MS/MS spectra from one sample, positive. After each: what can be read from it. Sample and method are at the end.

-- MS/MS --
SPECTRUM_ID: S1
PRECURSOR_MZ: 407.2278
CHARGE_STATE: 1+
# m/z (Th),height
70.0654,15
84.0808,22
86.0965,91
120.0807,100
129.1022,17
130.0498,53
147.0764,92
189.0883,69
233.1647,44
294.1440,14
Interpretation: Tentatively Leu-Phe-Gln, CC(C)CC(N)C(=O)NC(Cc1ccccc1)C(=O)NC(CCC(N)=O)C(=O)O or a related isomer (C20H30N4O5, [M+H]+). Likely class: Polypeptides. It comes off at 2.2 min.
Structure candidates for C20H30N4O5 [M+H]+, most likely first: Leu-Phe-Gln, CC(C)CC(N)C(=O)NC(Cc1ccccc1)C(=O)NC(CCC(N)=O)C(=O)O, p=21% | Ile-Phe-Gln, CCC(C)C(N)C(=O)NC(Cc1ccccc1)C(=O)NC(CCC(N)=O)C(=O)O, p=18% | none of these, p=61%

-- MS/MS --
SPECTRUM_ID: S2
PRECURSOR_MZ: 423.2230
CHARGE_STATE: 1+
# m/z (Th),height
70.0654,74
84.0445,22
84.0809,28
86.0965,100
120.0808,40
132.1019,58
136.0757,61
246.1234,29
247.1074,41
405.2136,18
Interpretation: Losses from the precursor: H2O to 405.2136. Tentatively Gln-Tyr-Ile, CCC(C)C(NC(=O)C(Cc1ccc(O)cc1)NC(=O)C(N)CCC(N)=O)C(=O)O or a related isomer (C20H30N4O6, [M+H]+). Likely class: Polypeptides. It comes off at 2.4 min.
Structure candidates for C20H30N4O6 [M+H]+, most likely first: Gln-Tyr-Leu, CC(C)CC(NC(=O)C(Cc1ccc(O)cc1)NC(=O)C(N)CCC(N)=O)C(=O)O, p=17% | Gln-Tyr-Ile, CCC(C)C(NC(=O)C(Cc1ccc(O)cc1)NC(=O)C(N)CCC(N)=O)C(=O)O, p=14% | none of these, p=69%

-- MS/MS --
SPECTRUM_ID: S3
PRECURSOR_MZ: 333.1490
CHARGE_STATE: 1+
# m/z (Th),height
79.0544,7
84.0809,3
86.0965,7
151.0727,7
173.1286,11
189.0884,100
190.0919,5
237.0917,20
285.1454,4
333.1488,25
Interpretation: By mass alone: 86.0965 C5H12N+, 79.0544 C6H7+. It comes off at 2.6 min.

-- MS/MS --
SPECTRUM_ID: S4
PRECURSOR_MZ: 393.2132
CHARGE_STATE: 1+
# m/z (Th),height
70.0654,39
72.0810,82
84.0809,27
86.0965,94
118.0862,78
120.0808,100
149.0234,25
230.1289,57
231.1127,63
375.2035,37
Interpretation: Losses from the precursor: H2O to 375.2035. [M+H]+ of C19H28N4O5; probably Gln-Phe-Val, CC(C)C(NC(=O)C(Cc1ccccc1)NC(=O)C(N)CCC(N)=O)C(=O)O or a near isomer. It comes off at 2.3 min.
Structure candidates for C19H28N4O5 [M+H]+, most likely first: Gln-Phe-Val, CC(C)C(NC(=O)C(Cc1ccccc1)NC(=O)C(N)CCC(N)=O)C(=O)O, p=71% | none of these, p=29%

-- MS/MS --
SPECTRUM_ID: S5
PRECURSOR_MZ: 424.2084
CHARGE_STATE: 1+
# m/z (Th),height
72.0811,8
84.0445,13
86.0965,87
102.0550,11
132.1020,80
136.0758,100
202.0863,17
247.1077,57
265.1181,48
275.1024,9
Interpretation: Tentatively Glu-Leu-Tyr, CC(C)CC(NC(=O)C(N)CCC(=O)O)C(=O)NC(Cc1ccc(O)cc1)C(=O)O or a related isomer (C20H29N3O7, [M+H]+). It comes off at 2.4 min.

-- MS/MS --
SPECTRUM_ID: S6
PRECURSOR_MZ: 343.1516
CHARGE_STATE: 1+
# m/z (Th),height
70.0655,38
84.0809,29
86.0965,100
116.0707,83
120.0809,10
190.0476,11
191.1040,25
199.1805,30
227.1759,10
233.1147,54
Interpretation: By mass alone: 120.0809 C8H10N+, 116.0707 C5H10NO2+, 86.0965 C5H12N+, 84.0809 C5H10N+, 70.0655 C4H8N+. Commonly read as 86.0965 (leucine or isoleucine immonium), 84.0809 (lysine or pipecolate immonium), 70.0655 (proline immonium), though other structures fit. It comes off at 2.6 min.

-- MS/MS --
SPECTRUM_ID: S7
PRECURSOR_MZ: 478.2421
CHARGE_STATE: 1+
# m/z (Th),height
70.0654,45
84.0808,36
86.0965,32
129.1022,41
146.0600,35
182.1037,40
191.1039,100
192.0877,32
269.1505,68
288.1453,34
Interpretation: By mass alone: 86.0965 C5H12N+, 84.0808 C5H10N+, 70.0654 C4H8N+. Commonly read as 86.0965 (leucine or isoleucine immonium), 84.0808 (lysine or pipecolate immonium), 70.0654 (proline immonium), though other structures fit. It comes off at 2.3 min.

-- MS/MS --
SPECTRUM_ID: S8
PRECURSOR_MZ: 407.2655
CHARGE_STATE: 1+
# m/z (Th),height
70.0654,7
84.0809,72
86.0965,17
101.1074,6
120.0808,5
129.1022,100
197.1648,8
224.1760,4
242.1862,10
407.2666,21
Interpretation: Likely formula C21H34N4O4 ([M+H]+, ion C21H35N4O4+). Likely class: Polypeptides. It comes off at 2.5 min.
Structure candidates for C21H34N4O4 [M+H]+, most likely first: Lys-Leu-Phe, CC(C)CC(NC(=O)C(N)CCCCN)C(=O)NC(Cc1ccccc1)C(=O)O, p=17% | Lys-Ile-Phe, CCC(C)C(NC(=O)C(N)CCCCN)C(=O)NC(Cc1ccccc1)C(=O)O, p=12% | Leu-Lys-Phe, CC(C)CC(N)C(=O)NC(CCCCN)C(=O)NC(Cc1ccccc1)C(=O)O, p=5% | none of these, p=66%

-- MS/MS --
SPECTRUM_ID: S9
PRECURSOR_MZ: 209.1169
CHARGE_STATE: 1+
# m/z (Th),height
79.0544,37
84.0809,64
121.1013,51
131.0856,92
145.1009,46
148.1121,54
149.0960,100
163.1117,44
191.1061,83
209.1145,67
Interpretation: Losses from the precursor: H2O to 191.1061, CH2O2 to 163.1117, C2H4O2 to 149.0960, CH2O2 + H2O to 145.1009. By mass alone: 148.1121 C10H14N+, 145.1009 C11H13+, 131.0856 C10H11+, 121.1013 C9H13+, 84.0809 C5H10N+, 79.0544 C6H7+. Commonly read as 84.0809 (lysine or pipecolate immonium), though other structures fit. It comes off at 2.2 min.

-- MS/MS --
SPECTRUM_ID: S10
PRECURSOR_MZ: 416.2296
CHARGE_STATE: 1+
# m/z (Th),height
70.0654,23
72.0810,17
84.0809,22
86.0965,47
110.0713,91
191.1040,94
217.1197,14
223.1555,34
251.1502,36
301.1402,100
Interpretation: Likely formula C21H29N5O4 ([M+H]+, ion C21H30N5O4+). It comes off at 2.5 min.
Structure candidates for C21H29N5O4 [M+H]+, most likely first: CC(C)CC(N)C(=O)NC(Cc1cnc[nH]1)C(=O)NC(Cc1ccccc1)C(=O)O, p=14% | CC(C)CC(NC(=O)C(N)Cc1cnc[nH]1)C(=O)NC(Cc1ccccc1)C(=O)O, p=14% | CCC(C)C(NC(=O)C(N)Cc1cnc[nH]1)C(=O)NC(Cc1ccccc1)C(=O)O, p=9% | CCC(C)C(N)C(=O)NC(Cc1cnc[nH]1)C(=O)NC(Cc1ccccc1)C(=O)O, p=7% | CC(C)CC(NC(=O)C(Cc1cnc[nH]1)NC(=O)C(N)Cc1ccccc1)C(=O)O, p=5% | none of these, p=51%

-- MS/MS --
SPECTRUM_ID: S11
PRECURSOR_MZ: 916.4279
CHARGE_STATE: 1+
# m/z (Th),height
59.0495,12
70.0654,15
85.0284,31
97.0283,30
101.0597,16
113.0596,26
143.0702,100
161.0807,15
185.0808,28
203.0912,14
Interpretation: By mass alone: 85.0284 C4H5O2+, 70.0654 C4H8N+, 59.0495 C3H7O+. It comes off at 2.1 min.

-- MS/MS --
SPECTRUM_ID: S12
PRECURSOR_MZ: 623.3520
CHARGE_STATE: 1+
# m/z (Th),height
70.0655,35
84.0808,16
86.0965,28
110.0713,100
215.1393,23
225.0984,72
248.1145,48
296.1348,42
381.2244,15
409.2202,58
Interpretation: By mass alone: 86.0965 C5H12N+, 84.0808 C5H10N+, 70.0655 C4H8N+. Commonly read as 86.0965 (leucine or isoleucine immonium), 84.0808 (lysine or pipecolate immonium), 70.0655 (proline immonium), though other structures fit. It comes off at 2.4 min.

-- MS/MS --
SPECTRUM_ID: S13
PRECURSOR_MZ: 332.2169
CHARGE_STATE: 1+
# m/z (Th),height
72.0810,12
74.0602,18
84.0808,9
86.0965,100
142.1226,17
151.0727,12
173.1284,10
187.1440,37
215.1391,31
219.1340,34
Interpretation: Tentatively Ile-Thr-Val, CCC(C)C(N)C(=O)NC(C(=O)NC(C(=O)O)C(C)C)C(C)O or a related isomer (C15H29N3O5, [M+H]+). Likely class: Polypeptides. It comes off at 2.2 min.
Structure candidates for C15H29N3O5 [M+H]+, most likely first: Ile-Thr-Val, CCC(C)C(N)C(=O)NC(C(=O)NC(C(=O)O)C(C)C)C(C)O, p=41% | Leu-Thr-Val, CC(C)CC(N)C(=O)NC(C(=O)NC(C(=O)O)C(C)C)C(C)O, p=7% | none of these, p=52%

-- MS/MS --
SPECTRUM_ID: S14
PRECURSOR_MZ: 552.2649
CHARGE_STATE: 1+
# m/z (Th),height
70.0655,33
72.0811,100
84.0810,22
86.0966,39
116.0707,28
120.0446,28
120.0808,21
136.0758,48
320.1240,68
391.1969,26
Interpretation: By mass alone: 136.0758 C8H10NO+, 120.0808 C8H10N+, 116.0707 C5H10NO2+, 86.0966 C5H12N+, 84.0810 C5H10N+, 72.0811 C4H10N+, 70.0655 C4H8N+. Commonly read as 136.0758 (tyrosine immonium), 120.0808 (phenylalanine immonium), 86.0966 (leucine or isoleucine immonium), though other structures fit. It comes off at 2.6 min.

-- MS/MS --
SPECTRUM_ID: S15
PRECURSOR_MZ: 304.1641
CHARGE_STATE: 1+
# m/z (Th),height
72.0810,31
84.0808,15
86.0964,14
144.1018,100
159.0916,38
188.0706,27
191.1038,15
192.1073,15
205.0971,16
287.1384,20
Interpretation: Losses from the precursor: NH3 to 287.1384. Tentatively Val-trp, CC(C)C(N)C(=O)NC(Cc1c[nH]c2ccccc12)C(=O)O or a related isomer (C16H21N3O3, [M+H]+). It comes off at 2.3 min.
Structure candidates for C16H21N3O3 [M+H]+, most likely first: Val-trp, CC(C)C(N)C(=O)NC(Cc1c[nH]c2ccccc12)C(=O)O, p=69% | tryptophylvaline, CC(C)C(NC(=O)C(N)Cc1c[nH]c2ccccc12)C(=O)O, p=4% | 2-(2-aminopentanoylamino)-3-(1H-indol-3-yl)propanoic acid, CCCC(N)C(=O)NC(Cc1c[nH]c2ccccc12)C(=O)O, p=3% | none of these, p=24%

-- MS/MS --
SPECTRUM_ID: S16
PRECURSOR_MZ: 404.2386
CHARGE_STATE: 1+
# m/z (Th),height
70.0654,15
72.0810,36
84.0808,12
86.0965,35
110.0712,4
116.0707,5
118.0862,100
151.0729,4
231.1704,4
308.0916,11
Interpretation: By mass alone: 118.0862 C5H12NO2+, 116.0707 C5H10NO2+, 86.0965 C5H12N+, 84.0808 C5H10N+, 72.0810 C4H10N+, 70.0654 C4H8N+. Commonly read as 86.0965 (leucine or isoleucine immonium), though other structures fit. Candidate ion formulas, none certain: C18H34N3O7+ (82% of fragment height). It comes off at 2.1 min.

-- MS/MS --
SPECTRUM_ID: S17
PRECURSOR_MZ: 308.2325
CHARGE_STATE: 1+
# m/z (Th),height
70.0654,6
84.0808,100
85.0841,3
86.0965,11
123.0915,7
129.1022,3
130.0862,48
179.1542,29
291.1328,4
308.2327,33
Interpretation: By mass alone: 123.0915 C7H11N2+, 86.0965 C5H12N+, 84.0808 C5H10N+, 70.0654 C4H8N+. Commonly read as 84.0808 (lysine or pipecolate immonium), though other structures fit. Candidate ion formulas, none certain: C17H30N3O2+ (79% of fragment height). It comes off at 2.3 min.

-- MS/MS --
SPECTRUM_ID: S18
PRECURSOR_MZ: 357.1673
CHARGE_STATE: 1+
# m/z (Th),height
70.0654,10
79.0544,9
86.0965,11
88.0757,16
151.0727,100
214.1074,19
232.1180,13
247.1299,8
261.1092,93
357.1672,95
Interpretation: By mass alone: 88.0757 C4H10NO+, 86.0965 C5H12N+, 79.0544 C6H7+, 70.0654 C4H8N+. It comes off at 2.5 min.

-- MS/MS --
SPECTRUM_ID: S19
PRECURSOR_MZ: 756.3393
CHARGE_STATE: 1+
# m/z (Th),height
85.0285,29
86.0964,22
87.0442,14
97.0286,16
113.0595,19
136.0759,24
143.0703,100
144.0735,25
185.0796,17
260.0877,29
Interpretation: By mass alone: 136.0759 C8H10NO+, 97.0286 C5H5O2+, 87.0442 C4H7O2+, 86.0964 C5H12N+, 85.0285 C4H5O2+. Commonly read as 136.0759 (tyrosine immonium), 86.0964 (leucine or isoleucine immonium), though other structures fit. It comes off at 2.3 min.

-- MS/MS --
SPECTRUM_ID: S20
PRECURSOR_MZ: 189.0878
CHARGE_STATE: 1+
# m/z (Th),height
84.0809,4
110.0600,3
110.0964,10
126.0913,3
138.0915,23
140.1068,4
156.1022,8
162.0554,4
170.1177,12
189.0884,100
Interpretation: Tentative composition C7H13N2O4+. The call may need more than this one scan. It comes off at 2.6 min.

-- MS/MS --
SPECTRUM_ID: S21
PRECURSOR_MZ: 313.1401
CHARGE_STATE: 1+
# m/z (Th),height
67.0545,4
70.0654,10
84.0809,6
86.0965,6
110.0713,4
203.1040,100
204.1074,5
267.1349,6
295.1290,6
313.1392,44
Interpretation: Tentative composition C14H21N2O6+. A better scan would help confirm this. It comes off at 2.4 min.

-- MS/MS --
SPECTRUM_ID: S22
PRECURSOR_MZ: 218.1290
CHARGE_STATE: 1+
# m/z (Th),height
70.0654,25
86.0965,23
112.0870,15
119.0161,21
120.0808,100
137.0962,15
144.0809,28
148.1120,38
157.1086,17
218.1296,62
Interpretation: Tentative composition C12H16N3O+. The call may need more than this one scan. It comes off at 2.5 min.

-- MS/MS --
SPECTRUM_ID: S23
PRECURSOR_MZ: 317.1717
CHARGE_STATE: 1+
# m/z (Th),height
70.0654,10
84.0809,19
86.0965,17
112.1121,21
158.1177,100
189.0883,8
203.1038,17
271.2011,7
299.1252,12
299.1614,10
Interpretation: Losses from the precursor: H2O to 299.1614. By mass alone: 158.1177 C8H16NO2+, 112.1121 C7H14N+, 86.0965 C5H12N+, 84.0809 C5H10N+, 70.0654 C4H8N+. Commonly read as 86.0965 (leucine or isoleucine immonium), 84.0809 (lysine or pipecolate immonium), though other structures fit. It comes off at 2.4 min.

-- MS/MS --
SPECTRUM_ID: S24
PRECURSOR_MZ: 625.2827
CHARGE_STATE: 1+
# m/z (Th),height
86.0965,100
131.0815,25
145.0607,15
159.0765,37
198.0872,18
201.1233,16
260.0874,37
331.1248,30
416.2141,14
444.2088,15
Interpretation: By mass alone: 159.0765 C6H11N2O3+, 145.0607 C5H9N2O3+, 131.0815 C5H11N2O2+, 86.0965 C5H12N+. Commonly read as 86.0965 (leucine or isoleucine immonium), though other structures fit. It comes off at 2.3 min.

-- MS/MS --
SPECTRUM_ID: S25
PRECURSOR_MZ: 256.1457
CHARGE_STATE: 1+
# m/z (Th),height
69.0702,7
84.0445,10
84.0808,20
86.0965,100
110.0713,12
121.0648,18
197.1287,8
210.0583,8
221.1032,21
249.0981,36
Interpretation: By mass alone: 86.0965 C5H12N+, 84.0808 C5H10N+, 84.0445 C4H6NO+, 69.0702 C5H9+. Commonly read as 86.0965 (leucine or isoleucine immonium), 84.0808 (lysine or pipecolate immonium), though other structures fit. It comes off at 2.2 min.

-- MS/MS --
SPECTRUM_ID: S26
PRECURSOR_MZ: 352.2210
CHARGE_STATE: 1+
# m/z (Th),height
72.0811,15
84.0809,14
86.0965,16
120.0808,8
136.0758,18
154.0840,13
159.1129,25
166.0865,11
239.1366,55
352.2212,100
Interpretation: Likely formula C16H31N3O4 ([M+Na]+, ion C16H31N3NaO4+). It comes off at 2.5 min.
Structure candidates for C16H31N3O4 [M+Na]+, most likely first: Val-Val-Ile, CCC(C)C(NC(=O)C(NC(=O)C(N)C(C)C)C(C)C)C(=O)O, p=10% | Val-Val-Leu, CC(C)CC(NC(=O)C(NC(=O)C(N)C(C)C)C(C)C)C(=O)O, p=3% | none of these, p=87%

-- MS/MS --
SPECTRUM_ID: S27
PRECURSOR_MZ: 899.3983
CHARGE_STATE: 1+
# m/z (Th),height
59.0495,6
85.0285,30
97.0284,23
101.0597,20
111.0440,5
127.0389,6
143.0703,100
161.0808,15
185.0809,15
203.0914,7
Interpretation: By mass alone: 85.0285 C4H5O2+, 59.0495 C3H7O+. It comes off at 2.3 min.

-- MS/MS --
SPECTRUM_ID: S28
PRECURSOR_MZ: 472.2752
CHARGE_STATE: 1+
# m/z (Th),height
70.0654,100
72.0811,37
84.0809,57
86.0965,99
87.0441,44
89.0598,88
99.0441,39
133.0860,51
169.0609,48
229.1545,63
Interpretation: Composition C20H42NO11+; not identified further. A better scan would help confirm this. It comes off at 2.6 min.

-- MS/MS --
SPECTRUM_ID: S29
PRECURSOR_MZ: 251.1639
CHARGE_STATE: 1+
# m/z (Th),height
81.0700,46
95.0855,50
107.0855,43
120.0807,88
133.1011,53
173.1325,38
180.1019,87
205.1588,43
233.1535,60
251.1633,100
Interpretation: Losses from the precursor: H2O to 233.1535, CH2O2 to 205.1588. By mass alone: 173.1325 C13H17+, 133.1011 C10H13+, 107.0855 C8H11+, 95.0855 C7H11+, 81.0700 C6H9+. It comes off at 2.3 min.

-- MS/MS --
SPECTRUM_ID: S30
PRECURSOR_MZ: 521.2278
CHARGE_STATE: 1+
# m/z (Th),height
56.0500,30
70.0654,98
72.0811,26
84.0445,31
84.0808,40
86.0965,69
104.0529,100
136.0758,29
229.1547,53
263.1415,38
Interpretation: By mass alone: 136.0758 C8H10NO+, 86.0965 C5H12N+, 84.0808 C5H10N+, 84.0445 C4H6NO+, 72.0811 C4H10N+, 70.0654 C4H8N+, 56.0500 C3H6N+. Commonly read as 136.0758 (tyrosine immonium), 86.0965 (leucine or isoleucine immonium), 84.0808 (lysine or pipecolate immonium), though other structures fit. It comes off at 2.6 min.

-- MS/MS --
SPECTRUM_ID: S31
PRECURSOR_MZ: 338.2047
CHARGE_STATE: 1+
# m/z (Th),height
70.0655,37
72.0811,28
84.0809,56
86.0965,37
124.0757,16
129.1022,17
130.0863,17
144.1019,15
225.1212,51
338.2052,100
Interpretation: Likely formula C15H29N3O4 ([M+Na]+, ion C15H29N3NaO4+). It comes off at 2.6 min.

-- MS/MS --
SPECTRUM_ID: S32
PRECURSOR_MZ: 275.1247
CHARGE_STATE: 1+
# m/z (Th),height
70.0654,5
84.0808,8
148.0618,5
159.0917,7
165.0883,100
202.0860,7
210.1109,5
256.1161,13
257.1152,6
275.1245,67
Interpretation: Tentative composition C12H15N6O2+. It comes off at 2.4 min.

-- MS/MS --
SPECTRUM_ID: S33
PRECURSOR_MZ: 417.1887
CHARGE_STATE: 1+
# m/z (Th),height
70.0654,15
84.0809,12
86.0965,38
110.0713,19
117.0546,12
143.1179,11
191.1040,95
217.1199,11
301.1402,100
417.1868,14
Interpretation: By mass alone: 117.0546 C5H9O3+, 86.0965 C5H12N+, 84.0809 C5H10N+, 70.0654 C4H8N+. Commonly read as 86.0965 (leucine or isoleucine immonium), though other structures fit. It comes off at 2.5 min.

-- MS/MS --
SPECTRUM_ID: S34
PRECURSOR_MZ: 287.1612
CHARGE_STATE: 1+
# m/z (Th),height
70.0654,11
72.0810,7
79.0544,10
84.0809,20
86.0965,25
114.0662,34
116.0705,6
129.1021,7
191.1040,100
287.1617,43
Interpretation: By mass alone: 116.0705 C5H10NO2+, 86.0965 C5H12N+, 84.0809 C5H10N+, 79.0544 C6H7+, 72.0810 C4H10N+, 70.0654 C4H8N+. Commonly read as 86.0965 (leucine or isoleucine immonium), 84.0809 (lysine or pipecolate immonium), though other structures fit. It comes off at 2.4 min.

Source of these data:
Species: Homo sapiens
MS platform: Q Exactive
Preparation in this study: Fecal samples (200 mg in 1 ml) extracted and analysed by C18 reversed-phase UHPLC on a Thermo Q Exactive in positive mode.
Material: stool
Treatment: stored dry (no buffer)
Method: C18 RP UHPLC positive, Q Exactive
Data set: Neurogerm Core buffer-stored samples.
